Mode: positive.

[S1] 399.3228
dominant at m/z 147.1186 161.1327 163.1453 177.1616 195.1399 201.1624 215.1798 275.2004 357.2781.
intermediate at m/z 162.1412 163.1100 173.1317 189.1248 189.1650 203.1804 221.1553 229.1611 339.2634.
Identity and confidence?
By mass alone: 173.1317 C13H17+, 161.1327 C12H17+. Eluted at 225 s.

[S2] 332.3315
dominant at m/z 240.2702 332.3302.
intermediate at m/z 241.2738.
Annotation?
Ion formula C23H42N+; adduct and structure open. Eluted at 205 s.

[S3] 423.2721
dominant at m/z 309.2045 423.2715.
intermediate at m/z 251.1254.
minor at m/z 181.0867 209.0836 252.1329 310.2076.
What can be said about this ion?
Tentative composition C22H40NaO6+. Estimated probability 0.77. Eluted at 261 s.
Annotated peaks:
m/z 181.0867 C10H13O3+
m/z 251.1254 C12H20NaO4+ loss of C10H20O2
m/z 309.2045 C16H30NaO4+ loss of C6H10O2
m/z 423.2715 C22H40NaO6+ (precursor)

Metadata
MS platform: maXis
Preparation in this study: Chemically synthesized acyl ester mixtures; LC-MS/MS on Bruker maXis HD Q-ToF, Kinetex polar C18 column, water/acetonitrile with 0.1% formic acid gradient, positive mode.
Method: LC-MS/MS, maXis Q-ToF, positive mode
Material: synthetic acyl ester mixture with fatty acid C10:0
Run type: standard
Dataset: Synthetic mixtures of acyl esters
Keywords: acyl esters, lipid
Repository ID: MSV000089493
